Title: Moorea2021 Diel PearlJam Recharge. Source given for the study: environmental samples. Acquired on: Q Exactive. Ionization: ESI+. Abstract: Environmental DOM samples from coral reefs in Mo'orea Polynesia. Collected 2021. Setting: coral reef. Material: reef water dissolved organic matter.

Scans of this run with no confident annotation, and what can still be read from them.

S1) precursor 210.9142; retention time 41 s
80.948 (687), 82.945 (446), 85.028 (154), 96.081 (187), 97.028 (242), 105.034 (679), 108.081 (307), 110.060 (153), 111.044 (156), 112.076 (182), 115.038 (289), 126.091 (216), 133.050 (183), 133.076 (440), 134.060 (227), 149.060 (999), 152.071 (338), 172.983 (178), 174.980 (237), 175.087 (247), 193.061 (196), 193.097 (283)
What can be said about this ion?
Reads as inorganic or metal-containing ion. This scan alone may not settle the call. Estimated probability 0.77.

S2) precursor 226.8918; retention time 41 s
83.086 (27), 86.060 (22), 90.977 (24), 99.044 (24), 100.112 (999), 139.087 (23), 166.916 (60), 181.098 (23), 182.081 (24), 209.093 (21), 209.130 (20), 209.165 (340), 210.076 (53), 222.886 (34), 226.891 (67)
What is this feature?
Reads as inorganic or metal-containing ion. This scan alone may not settle the call. Estimated probability 0.76.

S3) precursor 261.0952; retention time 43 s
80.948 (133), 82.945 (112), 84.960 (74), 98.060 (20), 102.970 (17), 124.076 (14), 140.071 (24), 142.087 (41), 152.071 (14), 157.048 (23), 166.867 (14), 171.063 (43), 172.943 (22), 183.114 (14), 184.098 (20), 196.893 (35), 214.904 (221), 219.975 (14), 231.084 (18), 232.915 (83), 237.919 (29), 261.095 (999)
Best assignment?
Low-mass fragments fit 152.071 C8H10NO2+, 142.087 C7H12NO2+, 140.071 C7H10NO2+, 124.076 C7H10NO+, 98.060 C5H8NO+. No formula scored well. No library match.

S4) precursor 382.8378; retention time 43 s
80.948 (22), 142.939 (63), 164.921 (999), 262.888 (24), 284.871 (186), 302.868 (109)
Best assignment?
Reads as inorganic or metal-containing ion. Estimated probability 0.80.

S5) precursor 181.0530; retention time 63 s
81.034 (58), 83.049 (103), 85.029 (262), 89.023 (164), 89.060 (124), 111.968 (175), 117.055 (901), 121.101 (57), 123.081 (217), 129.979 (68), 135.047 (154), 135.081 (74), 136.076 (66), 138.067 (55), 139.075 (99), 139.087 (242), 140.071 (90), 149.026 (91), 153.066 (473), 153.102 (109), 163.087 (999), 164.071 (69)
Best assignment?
Ion C6H13O4S+, likely [M+H]+ of C6H12O4S; structure open.

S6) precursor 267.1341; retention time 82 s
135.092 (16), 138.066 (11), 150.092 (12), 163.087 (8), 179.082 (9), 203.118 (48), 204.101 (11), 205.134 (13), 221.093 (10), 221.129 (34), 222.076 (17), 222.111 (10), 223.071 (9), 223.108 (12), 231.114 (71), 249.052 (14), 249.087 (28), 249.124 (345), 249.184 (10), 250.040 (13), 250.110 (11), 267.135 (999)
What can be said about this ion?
Ion C13H19N2O4+, likely [M+H]+ of C13H18N2O4; structure open. Estimated probability 0.72.
Fragment ions: 267.135 C13H19N2O4+ precursor | 249.124 C13H17N2O3+ (loss of H2O) | 231.114 C13H15N2O2+ (loss of 2 H2O) | 222.076 C11H12NO4+ (loss of C2H7N) | 221.129 C12H17N2O2+ (loss of CH2O2) | 203.118 C12H15N2O+ (loss of CH2O2 + H2O) | 135.092 C8H11N2+

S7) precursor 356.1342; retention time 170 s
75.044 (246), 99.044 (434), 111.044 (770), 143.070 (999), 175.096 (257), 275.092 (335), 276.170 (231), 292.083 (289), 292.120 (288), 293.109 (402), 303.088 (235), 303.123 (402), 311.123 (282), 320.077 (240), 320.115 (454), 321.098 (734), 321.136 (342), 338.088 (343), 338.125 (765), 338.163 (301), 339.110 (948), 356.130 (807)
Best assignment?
Neutral losses: H2O to 338.125, H2O + NH3 to 321.098. Low-mass fragments fit 143.070 C7H11O3+, 111.044 C6H7O2+, 99.044 C5H7O2+, 75.044 C3H7O2+. No formula scored well. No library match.

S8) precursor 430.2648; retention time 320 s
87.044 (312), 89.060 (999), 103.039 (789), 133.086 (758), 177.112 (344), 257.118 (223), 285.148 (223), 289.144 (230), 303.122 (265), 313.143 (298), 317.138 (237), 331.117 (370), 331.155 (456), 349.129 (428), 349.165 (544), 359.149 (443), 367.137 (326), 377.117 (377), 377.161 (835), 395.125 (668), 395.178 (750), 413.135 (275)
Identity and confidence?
Low-mass fragments fit 133.086 C6H13O3+, 103.039 C4H7O3+, 89.060 C4H9O2+, 87.044 C4H7O2+. Possible markers: 133.086 (polyethylene glycol unit), 89.060 (polyethylene glycol unit). No formula scored well. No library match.

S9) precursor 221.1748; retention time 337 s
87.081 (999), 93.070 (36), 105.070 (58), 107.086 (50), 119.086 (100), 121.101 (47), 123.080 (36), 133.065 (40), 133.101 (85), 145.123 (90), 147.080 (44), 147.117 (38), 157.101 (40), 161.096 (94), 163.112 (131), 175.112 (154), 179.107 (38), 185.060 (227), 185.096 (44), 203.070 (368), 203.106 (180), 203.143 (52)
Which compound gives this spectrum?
Ion C11H25O4+, likely [M+H]+ of C11H24O4; structure open.

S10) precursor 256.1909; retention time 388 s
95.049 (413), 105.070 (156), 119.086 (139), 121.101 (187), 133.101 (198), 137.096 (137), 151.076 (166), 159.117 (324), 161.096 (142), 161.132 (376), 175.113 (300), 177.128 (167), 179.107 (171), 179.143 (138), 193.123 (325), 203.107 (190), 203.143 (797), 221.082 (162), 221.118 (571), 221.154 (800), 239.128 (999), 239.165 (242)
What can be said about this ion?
Ion C14H26NO3+, likely [M+NH4]+ of C14H22O3; structure open. Estimated probability 0.94.
Fragment ions: 239.165 C14H23O3+ (loss of NH3) | 221.154 C14H21O2+ (loss of H2O + NH3) | 203.143 C14H19O+ (loss of 2 H2O + NH3) | 193.123 C12H17O2+ (loss of C2H9NO) | 179.143 C12H19O+ (loss of C2H7NO2) | 179.107 C11H15O2+ (loss of C3H11NO) | 177.128 C12H17O+ (loss of C2H9NO2) | 175.113 C12H15O+ (loss of C2H11NO2) | 161.132 C12H17+ (loss of C2H9NO3) | 161.096 C11H13O+ (loss of C3H13NO2) | 159.117 C12H15+ (loss of C2H11NO3) | 137.096 C9H13O+ | 133.101 C10H13+ | 121.101 C9H13+ | 119.086 C9H11+ | 105.070 C8H9+ | 95.049 C6H7O+

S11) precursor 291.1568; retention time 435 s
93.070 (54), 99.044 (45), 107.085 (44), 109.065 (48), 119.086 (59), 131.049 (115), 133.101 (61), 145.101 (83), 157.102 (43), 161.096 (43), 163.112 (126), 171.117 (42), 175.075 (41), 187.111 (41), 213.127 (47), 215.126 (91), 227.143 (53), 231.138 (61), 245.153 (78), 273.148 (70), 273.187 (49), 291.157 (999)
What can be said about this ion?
Ion formula probably C15H24NaO4+. Estimated probability 0.61.
Fragment ions: 291.157 C15H24NaO4+ precursor | 231.138 C15H19O2+ (loss of H5NaO2) | 215.126 C9H20NaO4+ (loss of C6H4) | 213.127 C15H17O+ (loss of H7NaO3) | 187.111 C13H15O+ | 171.117 C13H15+ | 163.112 C11H15O+ | 161.096 C11H13O+ | 157.102 C12H13+ | 145.101 C11H13+ | 133.101 C10H13+ | 131.049 C9H7O+ | 119.086 C9H11+ | 109.065 C7H9O+ | 107.085 C8H11+ | 99.044 C5H7O2+ | 93.070 C7H9+

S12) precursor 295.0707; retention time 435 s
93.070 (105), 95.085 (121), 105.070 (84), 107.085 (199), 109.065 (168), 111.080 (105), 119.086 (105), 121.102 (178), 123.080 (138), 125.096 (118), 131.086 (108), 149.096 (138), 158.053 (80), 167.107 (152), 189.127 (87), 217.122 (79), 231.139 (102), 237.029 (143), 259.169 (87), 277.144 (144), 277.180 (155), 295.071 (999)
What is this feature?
Ion formula probably C12H17NaO5P+. Another ion of the same compound would help confirm this. Estimated probability 0.76.
Fragment ions: 295.071 C12H17NaO5P+ precursor | 237.029 C9H11NaO4P+ (loss of C3H6O) | 167.107 C10H15O2+ | 149.096 C10H13O+ | 131.086 C10H11+ | 125.096 C8H13O+ | 123.080 C8H11O+ | 121.102 C9H13+ | 119.086 C9H11+ | 111.080 C7H11O+ | 109.065 C7H9O+ | 107.085 C8H11+ | 105.070 C8H9+ | 95.085 C7H11+ | 93.070 C7H9+

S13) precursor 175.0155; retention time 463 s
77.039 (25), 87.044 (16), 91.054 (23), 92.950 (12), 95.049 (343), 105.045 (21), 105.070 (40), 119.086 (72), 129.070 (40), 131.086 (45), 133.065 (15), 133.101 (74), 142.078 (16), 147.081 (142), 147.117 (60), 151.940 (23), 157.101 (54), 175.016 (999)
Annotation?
Ion formula C6H8O4P+; adduct and structure open. Possibly formed in the source.

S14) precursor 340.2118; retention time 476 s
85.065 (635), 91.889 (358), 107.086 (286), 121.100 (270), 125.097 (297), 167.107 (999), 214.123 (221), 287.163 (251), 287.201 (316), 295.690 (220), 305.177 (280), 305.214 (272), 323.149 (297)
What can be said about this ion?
Ion formula probably C18H30NO5+. Estimated probability 0.88.
Fragment ions: 167.107 C10H15O2+ | 125.097 C8H13O+ | 121.100 C9H13+ | 107.086 C8H11+ | 85.065 C5H9O+

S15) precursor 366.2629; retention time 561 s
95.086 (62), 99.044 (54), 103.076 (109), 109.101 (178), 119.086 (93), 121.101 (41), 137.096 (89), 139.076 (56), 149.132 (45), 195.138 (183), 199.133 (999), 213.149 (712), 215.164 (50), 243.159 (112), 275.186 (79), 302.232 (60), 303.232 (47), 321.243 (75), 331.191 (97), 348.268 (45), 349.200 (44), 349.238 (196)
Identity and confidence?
Ion formula probably C19H37NNaO4+. Another ion of the same compound would help confirm this. Estimated probability 0.59.
Fragment ions: 302.232 C16H32NO4+ (loss of C3H5Na) | 243.159 C13H23O4+ | 215.164 C12H23O3+ | 213.149 C12H21O3+ | 199.133 C11H19O3+ | 195.138 C12H19O2+ | 149.132 C11H17+ | 139.076 C8H11O2+ | 137.096 C9H13O+ | 121.101 C9H13+ | 119.086 C9H11+ | 109.101 C8H13+ | 103.076 C5H11O2+ | 99.044 C5H7O2+ | 95.086 C7H11+

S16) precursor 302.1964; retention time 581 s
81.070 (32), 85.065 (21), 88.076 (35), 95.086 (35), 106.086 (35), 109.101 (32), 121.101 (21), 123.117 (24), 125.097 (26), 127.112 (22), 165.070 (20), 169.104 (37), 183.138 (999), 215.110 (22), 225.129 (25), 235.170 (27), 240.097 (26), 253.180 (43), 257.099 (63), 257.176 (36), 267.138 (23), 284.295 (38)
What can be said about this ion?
Ion formula probably C15H28NO5+. Another ion of the same compound would help confirm this. Estimated probability 0.55.
Fragment ions: 183.138 C11H19O2+

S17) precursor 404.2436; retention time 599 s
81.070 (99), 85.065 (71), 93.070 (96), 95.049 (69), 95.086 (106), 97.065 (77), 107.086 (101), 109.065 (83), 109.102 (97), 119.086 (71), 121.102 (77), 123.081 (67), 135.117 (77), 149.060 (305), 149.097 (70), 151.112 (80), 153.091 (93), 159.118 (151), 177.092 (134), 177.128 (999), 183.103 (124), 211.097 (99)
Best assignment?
Ion formula probably C23H34NO5+. Estimated probability 0.89.
Fragment ions: 211.097 C11H15O4+ | 183.103 C10H15O3+ | 177.128 C12H17O+ | 177.092 C11H13O2+ | 159.118 C12H15+ | 153.091 C9H13O2+ | 151.112 C10H15O+ | 149.097 C10H13O+ | 149.060 C9H9O2+ | 135.117 C10H15+ | 123.081 C8H11O+ | 121.102 C9H13+ | 119.086 C9H11+ | 109.102 C8H13+ | 109.065 C7H9O+ | 107.086 C8H11+ | 97.065 C6H9O+ | 95.086 C7H11+ | 95.049 C6H7O+ | 93.070 C7H9+ | 85.065 C5H9O+ | 81.070 C6H9+

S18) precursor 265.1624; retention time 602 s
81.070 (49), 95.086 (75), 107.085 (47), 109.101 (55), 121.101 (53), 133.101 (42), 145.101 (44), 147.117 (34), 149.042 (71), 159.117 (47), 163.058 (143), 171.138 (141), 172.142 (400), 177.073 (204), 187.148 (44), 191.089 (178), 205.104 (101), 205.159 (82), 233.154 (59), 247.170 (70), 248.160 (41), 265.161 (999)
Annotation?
Ion formula probably C16H25OS+. Estimated probability 0.89.
Fragment ions: 265.161 C16H25OS+ precursor | 248.160 C16H24S+• | 205.159 C14H21O+ (loss of C2H4S) | 205.104 C13H17S+ (loss of C3H8O) | 191.089 C12H15S+ (loss of C4H10O) | 187.148 C14H19+ (loss of C2H6OS) | 177.073 C11H13S+ (loss of C5H12O) | 163.058 C10H11S+ | 159.117 C12H15+ | 149.042 C9H9S+ | 147.117 C11H15+ | 145.101 C11H13+ | 133.101 C10H13+ | 121.101 C9H13+ | 109.101 C8H13+ | 107.085 C8H11+ | 95.086 C7H11+ | 81.070 C6H9+

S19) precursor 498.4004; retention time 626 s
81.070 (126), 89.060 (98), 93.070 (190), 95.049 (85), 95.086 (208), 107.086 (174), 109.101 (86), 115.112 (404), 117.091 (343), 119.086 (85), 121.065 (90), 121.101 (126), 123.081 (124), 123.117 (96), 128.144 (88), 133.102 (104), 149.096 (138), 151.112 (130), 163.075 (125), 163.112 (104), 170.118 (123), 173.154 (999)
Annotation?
Ion C25H56NO8+, likely [M+NH4]+ of C25H52O8; structure open. Likely class: Organooxygen compounds. This scan alone may not settle the call. Estimated probability 0.90.
Structure candidates for C25H52O8 [M+NH4]+, most likely first: CCCCOCC(C)OCC(C)OCC(C)OCC(C)OCC(C)OCC(C)OCC(C)O, p=24% | CC(C)COC(C)COC(C)COC(C)COC(C)COC(C)COC(C)COC(C)CO, p=4% | CCCCOC(C)COC(C)COC(C)COC(C)COC(C)COC(C)COC(C)CO, p=3% | other, p=69%
Fragment ions: 173.154 C10H21O2+ | 170.118 C9H16NO2+ | 163.112 C11H15O+ | 163.075 C10H11O2+ | 151.112 C10H15O+ | 149.096 C10H13O+ | 133.102 C10H13+ | 123.117 C9H15+ | 123.081 C8H11O+ | 121.101 C9H13+ | 121.065 C8H9O+ | 119.086 C9H11+ | 117.091 C6H13O2+ | 115.112 C7H15O+ | 109.101 C8H13+ | 107.086 C8H11+ | 95.086 C7H11+ | 95.049 C6H7O+ | 93.070 C7H9+ | 89.060 C4H9O2+ | 81.070 C6H9+
